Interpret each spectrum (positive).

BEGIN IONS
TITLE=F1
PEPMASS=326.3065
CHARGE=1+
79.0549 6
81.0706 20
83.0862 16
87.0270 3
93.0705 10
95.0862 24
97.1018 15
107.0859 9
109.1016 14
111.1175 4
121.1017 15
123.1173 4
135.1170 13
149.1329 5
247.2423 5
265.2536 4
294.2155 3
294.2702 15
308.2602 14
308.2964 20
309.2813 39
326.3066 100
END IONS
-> The ion is C20H40NO2+. Observed at 10.2 min.
Peak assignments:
- m/z 79.0549 C6H7+
- m/z 81.0706 C6H9+
- m/z 83.0862 C6H11+
- m/z 93.0705 C7H9+
- m/z 95.0862 C7H11+
- m/z 97.1018 C7H13+
- m/z 107.0859 C8H11+
- m/z 109.1016 C8H13+
- m/z 111.1175 C8H15+
- m/z 121.1017 C9H13+
- m/z 123.1173 C9H15+
- m/z 135.1170 C10H15+
- m/z 149.1329 C11H17+
- m/z 247.2423 C18H31+ (loss of C2H9NO2)
- m/z 265.2536 C18H33O+ (loss of C2H7NO)
- m/z 308.2964 C20H38NO+ (loss of H2O)
- m/z 326.3066 C20H40NO2+ (precursor)

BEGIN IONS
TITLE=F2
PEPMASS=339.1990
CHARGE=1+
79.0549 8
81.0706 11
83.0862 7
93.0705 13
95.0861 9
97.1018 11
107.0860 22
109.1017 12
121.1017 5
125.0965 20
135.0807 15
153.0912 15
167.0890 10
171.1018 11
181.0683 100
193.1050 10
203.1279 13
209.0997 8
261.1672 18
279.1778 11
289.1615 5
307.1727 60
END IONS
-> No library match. Candidate ion formulas, none certain: C19H31O3S+ (96% of fragment height). Neutral losses: CH4O to 307.1727, C2H4O2 to 279.1778. Low-mass fragments fit 135.0807 C9H11O+, 125.0965 C8H13O+, 109.1017 C8H13+, 107.0860 C8H11+, 97.1018 C7H13+, 95.0861 C7H11+, 93.0705 C7H9+, 83.0862 C6H11+, 81.0706 C6H9+, 79.0549 C6H7+. Observed at 10.2 min.

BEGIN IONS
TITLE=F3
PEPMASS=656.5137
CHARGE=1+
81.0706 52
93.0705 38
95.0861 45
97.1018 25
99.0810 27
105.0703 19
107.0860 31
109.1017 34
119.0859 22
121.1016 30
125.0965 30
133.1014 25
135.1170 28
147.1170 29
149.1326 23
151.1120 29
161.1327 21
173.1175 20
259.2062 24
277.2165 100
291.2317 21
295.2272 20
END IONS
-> Best ion formula, uncertain: C37H70NO8+. This scan alone may not settle the call. Observed at 10.2 min.
Peak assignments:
- m/z 81.0706 C6H9+
- m/z 93.0705 C7H9+
- m/z 95.0861 C7H11+
- m/z 97.1018 C7H13+
- m/z 99.0810 C6H11O+
- m/z 105.0703 C8H9+
- m/z 107.0860 C8H11+
- m/z 109.1017 C8H13+
- m/z 119.0859 C9H11+
- m/z 121.1016 C9H13+
- m/z 125.0965 C8H13O+
- m/z 133.1014 C10H13+
- m/z 135.1170 C10H15+
- m/z 147.1170 C11H15+
- m/z 149.1326 C11H17+
- m/z 151.1120 C10H15O+
- m/z 161.1327 C12H17+
- m/z 173.1175 C9H17O3+
- m/z 259.2062 C18H27O+
- m/z 277.2165 C18H29O2+
- m/z 291.2317 C19H31O2+
- m/z 295.2272 C18H31O3+

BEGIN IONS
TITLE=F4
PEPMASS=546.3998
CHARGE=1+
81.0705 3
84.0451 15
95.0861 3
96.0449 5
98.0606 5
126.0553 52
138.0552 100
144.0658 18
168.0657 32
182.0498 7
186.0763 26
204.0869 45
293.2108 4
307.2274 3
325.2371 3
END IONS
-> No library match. Formula: undetermined. Low-mass fragments fit 144.0658 C6H10NO3+, 126.0553 C6H8NO2+, 98.0606 C5H8NO+, 84.0451 C4H6NO+. Observed at 10.2 min.

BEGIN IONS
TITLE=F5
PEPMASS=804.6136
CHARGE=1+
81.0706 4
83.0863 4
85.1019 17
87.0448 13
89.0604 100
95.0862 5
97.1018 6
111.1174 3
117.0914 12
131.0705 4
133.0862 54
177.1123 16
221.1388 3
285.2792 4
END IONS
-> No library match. Formula: undetermined. Low-mass fragments fit 117.0914 C6H13O2+, 97.1018 C7H13+, 95.0862 C7H11+, 89.0604 C4H9O2+, 87.0448 C4H7O2+, 85.1019 C6H13+. Observed at 10.2 min.

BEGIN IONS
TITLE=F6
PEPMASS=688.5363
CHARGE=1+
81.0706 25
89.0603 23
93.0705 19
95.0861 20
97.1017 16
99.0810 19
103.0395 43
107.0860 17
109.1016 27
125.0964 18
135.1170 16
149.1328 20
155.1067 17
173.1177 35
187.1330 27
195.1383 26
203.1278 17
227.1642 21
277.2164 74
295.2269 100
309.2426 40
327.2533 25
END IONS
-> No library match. Candidate ion formulas, none certain: C38H74NO9+ (100% of fragment height). If right, neutral C38H73NO9, [M+H]+. Assuming C38H74NO9+: assigned ions: 327.2533 C19H35O4+, 309.2426 C19H33O3+, 295.2269 C18H31O3+, 277.2164 C18H29O2+, 227.1642 C13H23O3+, 203.1278 C10H19O4+, 195.1383 C12H19O2+, 187.1330 C10H19O3+, 173.1177 C9H17O3+, 155.1067 C9H15O2+, 149.1328 C11H17+, 135.1170 C10H15+, 125.0964 C8H13O+, 109.1016 C8H13+, 107.0860 C8H11+, 103.0395 C4H7O3+, 99.0810 C6H11O+, 97.1017 C7H13+, 95.0861 C7H11+, 93.0705 C7H9+, 81.0706 C6H9+. Observed at 10.2 min.

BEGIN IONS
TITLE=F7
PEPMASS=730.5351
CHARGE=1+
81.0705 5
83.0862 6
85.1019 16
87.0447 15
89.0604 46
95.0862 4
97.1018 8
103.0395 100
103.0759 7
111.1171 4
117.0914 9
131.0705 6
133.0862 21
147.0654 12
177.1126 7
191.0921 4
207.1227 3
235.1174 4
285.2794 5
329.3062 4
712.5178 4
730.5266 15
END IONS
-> [M+NH4]+ of C36H72O13; a weak lead is CCCCCCCCCCCCCCOCCOCCOCCOCCOCCOCCOCCOCCOCCOCCOCC(=O)O or something close to it. Observed at 10.2 min.
Possible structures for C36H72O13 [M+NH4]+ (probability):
- 38% CCCCCCCCCCCCCCOCCOCCOCCOCCOCCOCCOCCOCCOCCOCCOCC(=O)O
- 62% something else
Peak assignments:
- m/z 81.0705 C6H9+
- m/z 83.0862 C6H11+
- m/z 85.1019 C6H13+
- m/z 87.0447 C4H7O2+
- m/z 89.0604 C4H9O2+
- m/z 95.0862 C7H11+
- m/z 97.1018 C7H13+
- m/z 103.0395 C4H7O3+
- m/z 103.0759 C5H11O2+
- m/z 111.1171 C8H15+
- m/z 117.0914 C6H13O2+
- m/z 131.0705 C6H11O3+
- m/z 133.0862 C6H13O3+
- m/z 147.0654 C6H11O4+
- m/z 177.1126 C8H17O4+
- m/z 191.0921 C8H15O5+
- m/z 235.1174 C10H19O6+
- m/z 285.2794 C18H37O2+
- m/z 730.5266 C36H76NO13+ (precursor)

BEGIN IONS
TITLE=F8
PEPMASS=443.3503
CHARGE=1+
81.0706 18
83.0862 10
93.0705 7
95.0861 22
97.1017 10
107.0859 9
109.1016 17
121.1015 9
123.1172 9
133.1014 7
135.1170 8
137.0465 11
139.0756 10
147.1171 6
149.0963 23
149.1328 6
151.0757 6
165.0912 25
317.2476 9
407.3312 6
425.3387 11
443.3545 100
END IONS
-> Best ion formula, uncertain: C29H47O3+. This scan alone may not settle the call. Observed at 10.2 min.
Peak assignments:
- m/z 81.0706 C6H9+
- m/z 83.0862 C6H11+
- m/z 93.0705 C7H9+
- m/z 95.0861 C7H11+
- m/z 97.1017 C7H13+
- m/z 107.0859 C8H11+
- m/z 109.1016 C8H13+
- m/z 121.1015 C9H13+
- m/z 123.1172 C9H15+
- m/z 133.1014 C10H13+
- m/z 135.1170 C10H15+
- m/z 139.0756 C8H11O2+
- m/z 147.1171 C11H15+
- m/z 149.0963 C10H13O+
- m/z 149.1328 C11H17+
- m/z 151.0757 C9H11O2+
- m/z 165.0912 C10H13O2+
- m/z 317.2476 C21H33O2+
- m/z 407.3312 C29H43O+ (loss of 2 H2O)
- m/z 443.3545 C29H47O3+ (precursor)

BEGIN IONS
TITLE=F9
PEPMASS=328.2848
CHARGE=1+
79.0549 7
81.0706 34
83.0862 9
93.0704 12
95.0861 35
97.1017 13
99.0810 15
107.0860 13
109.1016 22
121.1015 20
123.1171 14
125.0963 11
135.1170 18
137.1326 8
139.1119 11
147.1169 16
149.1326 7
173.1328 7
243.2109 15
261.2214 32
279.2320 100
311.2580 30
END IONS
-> C19H38NO3+; most likely C19H34O3 as [M+NH4]+. No structure assigned. Observed at 10.2 min.
Peak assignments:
- m/z 79.0549 C6H7+
- m/z 81.0706 C6H9+
- m/z 83.0862 C6H11+
- m/z 93.0704 C7H9+
- m/z 95.0861 C7H11+
- m/z 97.1017 C7H13+
- m/z 99.0810 C6H11O+
- m/z 107.0860 C8H11+
- m/z 109.1016 C8H13+
- m/z 121.1015 C9H13+
- m/z 123.1171 C9H15+
- m/z 125.0963 C8H13O+
- m/z 135.1170 C10H15+
- m/z 137.1326 C10H17+
- m/z 139.1119 C9H15O+
- m/z 147.1169 C11H15+
- m/z 149.1326 C11H17+
- m/z 173.1328 C13H17+
- m/z 243.2109 C18H27+ (loss of CH11NO3)
- m/z 261.2214 C18H29O+ (loss of CH9NO2)
- m/z 279.2320 C18H31O2+ (loss of CH7NO)
- m/z 311.2580 C19H35O3+ (loss of NH3)

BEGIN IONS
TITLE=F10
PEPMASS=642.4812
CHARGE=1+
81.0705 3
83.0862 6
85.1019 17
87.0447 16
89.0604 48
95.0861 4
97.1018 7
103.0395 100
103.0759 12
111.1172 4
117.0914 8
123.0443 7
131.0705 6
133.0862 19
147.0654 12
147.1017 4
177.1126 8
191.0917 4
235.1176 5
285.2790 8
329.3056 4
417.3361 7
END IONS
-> [M+NH4]+ of C32H64O11; a weak lead is CCCCCCCCCCCCCCOCCOCCOCCOCCOCCOCCOCCOCCOCC(=O)O or something close to it. Observed at 10.2 min.
Possible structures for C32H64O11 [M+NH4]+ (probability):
- 59% CCCCCCCCCCCCCCOCCOCCOCCOCCOCCOCCOCCOCCOCC(=O)O
- 41% something else
Peak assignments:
- m/z 83.0862 C6H11+
- m/z 85.1019 C6H13+
- m/z 87.0447 C4H7O2+
- m/z 89.0604 C4H9O2+
- m/z 95.0861 C7H11+
- m/z 97.1018 C7H13+
- m/z 103.0395 C4H7O3+
- m/z 103.0759 C5H11O2+
- m/z 111.1172 C8H15+
- m/z 117.0914 C6H13O2+
- m/z 123.0443 C7H7O2+
- m/z 131.0705 C6H11O3+
- m/z 133.0862 C6H13O3+
- m/z 147.0654 C6H11O4+
- m/z 147.1017 C7H15O3+
- m/z 177.1126 C8H17O4+
- m/z 235.1176 C10H19O6+
- m/z 285.2790 C18H37O2+
- m/z 329.3056 C20H41O3+

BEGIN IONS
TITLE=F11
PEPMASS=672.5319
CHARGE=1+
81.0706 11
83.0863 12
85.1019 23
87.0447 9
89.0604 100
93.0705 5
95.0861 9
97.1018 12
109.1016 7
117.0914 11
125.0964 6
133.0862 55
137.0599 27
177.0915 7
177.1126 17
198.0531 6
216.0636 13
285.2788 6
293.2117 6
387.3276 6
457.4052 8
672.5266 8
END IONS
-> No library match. Formula: undetermined. Low-mass fragments fit 133.0862 C6H13O3+, 125.0964 C8H13O+, 117.0914 C6H13O2+, 109.1016 C8H13+, 97.1018 C7H13+, 95.0861 C7H11+, 93.0705 C7H9+, 89.0604 C4H9O2+, 87.0447 C4H7O2+, 85.1019 C6H13+, 83.0863 C6H11+, 81.0706 C6H9+. Observed at 10.2 min.

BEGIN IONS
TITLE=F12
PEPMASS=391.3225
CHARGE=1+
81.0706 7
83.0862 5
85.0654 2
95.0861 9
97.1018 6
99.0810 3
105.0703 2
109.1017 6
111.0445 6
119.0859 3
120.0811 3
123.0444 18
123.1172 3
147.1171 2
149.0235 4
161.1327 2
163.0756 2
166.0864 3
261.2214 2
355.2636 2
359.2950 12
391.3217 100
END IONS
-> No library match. Formula: undetermined. Low-mass fragments fit 161.1327 C12H17+, 147.1171 C11H15+, 123.1172 C9H15+, 123.0444 C7H7O2+, 120.0811 C8H10N+, 119.0859 C9H11+, 111.0445 C6H7O2+, 109.1017 C8H13+, 105.0703 C8H9+, 99.0810 C6H11O+, 97.1018 C7H13+, 95.0861 C7H11+, 85.0654 C5H9O+, 83.0862 C6H11+, 81.0706 C6H9+. Observed at 10.3 min.

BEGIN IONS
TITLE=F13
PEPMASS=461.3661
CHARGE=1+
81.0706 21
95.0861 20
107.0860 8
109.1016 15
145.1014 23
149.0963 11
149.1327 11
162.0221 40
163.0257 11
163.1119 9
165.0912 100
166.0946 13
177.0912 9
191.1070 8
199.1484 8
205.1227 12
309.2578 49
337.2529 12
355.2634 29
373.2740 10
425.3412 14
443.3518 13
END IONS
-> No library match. Formula: undetermined. Low-mass fragments fit 149.1327 C11H17+, 145.1014 C11H13+, 109.1016 C8H13+, 107.0860 C8H11+, 95.0861 C7H11+, 81.0706 C6H9+. Observed at 10.3 min.

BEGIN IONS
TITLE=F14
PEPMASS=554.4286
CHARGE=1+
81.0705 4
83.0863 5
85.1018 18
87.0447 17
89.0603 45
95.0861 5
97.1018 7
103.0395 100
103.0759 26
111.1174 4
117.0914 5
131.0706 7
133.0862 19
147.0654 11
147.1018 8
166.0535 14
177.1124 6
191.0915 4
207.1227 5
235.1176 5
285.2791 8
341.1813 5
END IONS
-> [M+NH4]+ of C28H56O9; probably CCCCCCCCCCCCCCOCCOCCOCCOCCOCCOCCOCC(=O)O or a near isomer. Class: Carboxylic acids and derivatives. Observed at 10.3 min.
Possible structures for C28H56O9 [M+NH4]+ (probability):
- 71% CCCCCCCCCCCCCCOCCOCCOCCOCCOCCOCCOCC(=O)O
- 29% something else
Peak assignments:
- m/z 81.0705 C6H9+
- m/z 83.0863 C6H11+
- m/z 85.1018 C6H13+
- m/z 87.0447 C4H7O2+
- m/z 89.0603 C4H9O2+
- m/z 95.0861 C7H11+
- m/z 97.1018 C7H13+
- m/z 103.0395 C4H7O3+
- m/z 103.0759 C5H11O2+
- m/z 111.1174 C8H15+
- m/z 117.0914 C6H13O2+
- m/z 131.0706 C6H11O3+
- m/z 133.0862 C6H13O3+
- m/z 147.0654 C6H11O4+
- m/z 147.1018 C7H15O3+
- m/z 177.1124 C8H17O4+
- m/z 191.0915 C8H15O5+
- m/z 207.1227 C9H19O5+
- m/z 235.1176 C10H19O6+
- m/z 285.2791 C18H37O2+
- m/z 341.1813 C14H29O9+

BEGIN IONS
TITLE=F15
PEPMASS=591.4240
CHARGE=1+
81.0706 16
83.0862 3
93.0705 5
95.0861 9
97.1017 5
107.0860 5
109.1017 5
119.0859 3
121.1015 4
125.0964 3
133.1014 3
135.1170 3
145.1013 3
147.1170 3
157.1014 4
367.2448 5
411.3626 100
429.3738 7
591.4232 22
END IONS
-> [M+H]+ of C35H58O7; a weak lead is CCC(CCC(C)C1CCC2C3C(=O)C=C4CC(OC5OC(CO)C(O)C(O)C5O)CCC4(C)C3CCC12C)C(C)C or something close to it. This scan alone may not settle the call. Observed at 10.3 min.
Possible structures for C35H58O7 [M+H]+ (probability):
- 56% CCC(CCC(C)C1CCC2C3C(=O)C=C4CC(OC5OC(CO)C(O)C(O)C5O)CCC4(C)C3CCC12C)C(C)C
- 44% something else
Peak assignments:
- m/z 81.0706 C6H9+
- m/z 93.0705 C7H9+
- m/z 95.0861 C7H11+
- m/z 97.1017 C7H13+
- m/z 107.0860 C8H11+
- m/z 109.1017 C8H13+
- m/z 121.1015 C9H13+
- m/z 411.3626 C29H47O+
- m/z 429.3738 C29H49O2+
- m/z 591.4232 C35H59O7+ (precursor)

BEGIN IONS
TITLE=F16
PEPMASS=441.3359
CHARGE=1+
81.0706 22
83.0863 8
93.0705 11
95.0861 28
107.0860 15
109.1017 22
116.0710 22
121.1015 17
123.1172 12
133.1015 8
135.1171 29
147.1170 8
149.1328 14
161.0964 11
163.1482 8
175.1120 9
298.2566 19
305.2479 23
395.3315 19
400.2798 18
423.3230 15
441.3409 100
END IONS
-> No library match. Formula: undetermined. Neutral losses: CH2O2 to 395.3315. Low-mass fragments fit 163.1482 C12H19+, 149.1328 C11H17+, 147.1170 C11H15+, 135.1171 C10H15+, 133.1015 C10H13+, 123.1172 C9H15+, 121.1015 C9H13+, 116.0710 C5H10NO2+, 109.1017 C8H13+, 107.0860 C8H11+, 95.0861 C7H11+, 93.0705 C7H9+, 83.0863 C6H11+, 81.0706 C6H9+. Observed at 10.3 min.

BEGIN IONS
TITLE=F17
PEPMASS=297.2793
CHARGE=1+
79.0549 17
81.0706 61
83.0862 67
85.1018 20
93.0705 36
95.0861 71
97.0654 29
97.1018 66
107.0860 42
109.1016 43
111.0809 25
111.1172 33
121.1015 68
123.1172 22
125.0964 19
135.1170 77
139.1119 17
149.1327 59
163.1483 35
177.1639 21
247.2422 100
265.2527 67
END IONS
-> C19H37O2+; most likely C19H36O2 as [M+H]+. No structure assigned. Observed at 10.3 min.
Peak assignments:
- m/z 79.0549 C6H7+
- m/z 81.0706 C6H9+
- m/z 83.0862 C6H11+
- m/z 85.1018 C6H13+
- m/z 93.0705 C7H9+
- m/z 95.0861 C7H11+
- m/z 97.0654 C6H9O+
- m/z 97.1018 C7H13+
- m/z 107.0860 C8H11+
- m/z 109.1016 C8H13+
- m/z 111.0809 C7H11O+
- m/z 111.1172 C8H15+
- m/z 121.1015 C9H13+
- m/z 123.1172 C9H15+
- m/z 125.0964 C8H13O+
- m/z 135.1170 C10H15+
- m/z 139.1119 C9H15O+
- m/z 149.1327 C11H17+
- m/z 163.1483 C12H19+
- m/z 247.2422 C18H31+ (loss of CH6O2)
- m/z 265.2527 C18H33O+ (loss of CH4O)

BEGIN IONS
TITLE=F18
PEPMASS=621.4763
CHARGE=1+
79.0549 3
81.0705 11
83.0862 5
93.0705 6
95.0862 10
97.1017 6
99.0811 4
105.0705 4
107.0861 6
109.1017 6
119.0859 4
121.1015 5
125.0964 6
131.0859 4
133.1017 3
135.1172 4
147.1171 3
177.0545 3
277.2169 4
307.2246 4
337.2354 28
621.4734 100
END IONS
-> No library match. Formula: undetermined. Low-mass fragments fit 147.1171 C11H15+, 135.1172 C10H15+, 133.1017 C10H13+, 131.0859 C10H11+, 125.0964 C8H13O+, 121.1015 C9H13+, 119.0859 C9H11+, 109.1017 C8H13+, 107.0861 C8H11+, 105.0705 C8H9+, 99.0811 C6H11O+, 97.1017 C7H13+, 95.0862 C7H11+, 93.0705 C7H9+, 83.0862 C6H11+, 81.0705 C6H9+, 79.0549 C6H7+. Observed at 10.4 min.

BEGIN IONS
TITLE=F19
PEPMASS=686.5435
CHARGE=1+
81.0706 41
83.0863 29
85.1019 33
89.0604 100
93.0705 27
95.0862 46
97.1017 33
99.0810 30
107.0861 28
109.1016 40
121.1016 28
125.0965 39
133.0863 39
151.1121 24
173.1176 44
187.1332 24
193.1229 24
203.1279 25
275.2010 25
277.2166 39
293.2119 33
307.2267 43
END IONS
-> Best ion formula, uncertain: C35H76NO11+. This scan alone may not settle the call. Observed at 10.4 min.
Possible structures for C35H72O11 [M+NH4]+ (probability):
- 14% CCCCCCCCCCOCC(C)OCC(C)OCC(C)OCC(C)OCC(C)OCCOCCOCCOCCOCCO (in silico)
- 86% something else
Peak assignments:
- m/z 81.0706 C6H9+
- m/z 83.0863 C6H11+
- m/z 85.1019 C6H13+
- m/z 89.0604 C4H9O2+
- m/z 93.0705 C7H9+
- m/z 95.0862 C7H11+
- m/z 97.1017 C7H13+
- m/z 99.0810 C6H11O+
- m/z 107.0861 C8H11+
- m/z 109.1016 C8H13+
- m/z 121.1016 C9H13+
- m/z 125.0965 C8H13O+
- m/z 133.0863 C6H13O3+
- m/z 151.1121 C10H15O+
- m/z 173.1176 C9H17O3+
- m/z 187.1332 C10H19O3+
- m/z 193.1229 C12H17O2+
- m/z 203.1279 C10H19O4+
- m/z 275.2010 C18H27O2+
- m/z 277.2166 C18H29O2+
- m/z 293.2119 C18H29O3+
- m/z 307.2267 C19H31O3+

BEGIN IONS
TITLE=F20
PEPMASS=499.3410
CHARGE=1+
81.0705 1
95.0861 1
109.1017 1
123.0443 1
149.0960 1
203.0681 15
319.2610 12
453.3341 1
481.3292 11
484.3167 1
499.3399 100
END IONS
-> C29H48NaO5+; most likely C29H48O5 as [M+Na]+. No structure assigned. This ion alone may not settle the call. Observed at 10.4 min.
Peak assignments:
- m/z 81.0705 C6H9+
- m/z 95.0861 C7H11+
- m/z 109.1017 C8H13+
- m/z 123.0443 C7H7O2+
- m/z 149.0960 C10H13O+
- m/z 203.0681 C10H12NaO3+
- m/z 319.2610 C19H36NaO2+
- m/z 453.3341 C28H46NaO3+ (loss of CH2O2)
- m/z 481.3292 C29H46NaO4+ (loss of H2O)
- m/z 499.3399 C29H48NaO5+ (precursor)

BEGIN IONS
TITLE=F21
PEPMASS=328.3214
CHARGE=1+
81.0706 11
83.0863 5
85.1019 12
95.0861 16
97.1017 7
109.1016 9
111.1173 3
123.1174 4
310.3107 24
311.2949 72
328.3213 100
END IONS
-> [M+H]+ of C20H41NO2; probably NAE 18:0, CCCCCCCCCCCCCCCCCC(=O)NCCO or a near isomer. Observed at 10.4 min.
Possible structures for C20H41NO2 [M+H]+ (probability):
- 82% NAE 18:0, CCCCCCCCCCCCCCCCCC(=O)NCCO
- 18% something else
Peak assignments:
- m/z 81.0706 C6H9+
- m/z 83.0863 C6H11+
- m/z 85.1019 C6H13+
- m/z 95.0861 C7H11+
- m/z 97.1017 C7H13+
- m/z 109.1016 C8H13+
- m/z 111.1173 C8H15+
- m/z 123.1174 C9H15+
- m/z 310.3107 C20H40NO+ (loss of H2O)
- m/z 311.2949 C20H39O2+ (loss of NH3)
- m/z 328.3213 C20H42NO2+ (precursor)

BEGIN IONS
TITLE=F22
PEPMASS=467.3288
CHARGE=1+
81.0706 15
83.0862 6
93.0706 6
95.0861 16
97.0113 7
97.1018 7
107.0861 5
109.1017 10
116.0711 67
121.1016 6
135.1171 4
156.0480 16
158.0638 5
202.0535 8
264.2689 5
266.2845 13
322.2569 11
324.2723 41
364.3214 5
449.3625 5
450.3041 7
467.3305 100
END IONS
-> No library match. Candidate ion formulas, none certain: C26H47N2O3S+ (97% of fragment height). Neutral losses: NH3 to 450.3041. Low-mass fragments fit 135.1171 C10H15+, 121.1016 C9H13+, 116.0711 C5H10NO2+, 109.1017 C8H13+, 107.0861 C8H11+, 97.1018 C7H13+, 95.0861 C7H11+, 93.0706 C7H9+, 83.0862 C6H11+, 81.0706 C6H9+. Observed at 10.5 min.

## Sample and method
Species: Mus musculus
Instrument: Q Exactive
Preparation in this study: Extraction with Phree phospholipid removal kit; LC-MS/MS on Q Exactive.
Study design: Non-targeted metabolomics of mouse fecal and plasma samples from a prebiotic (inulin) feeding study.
Material: feces
Extract: Phree phospholipid removal kit
Treatment: inulin prebiotic
Study: Plasma and Fecal Samples
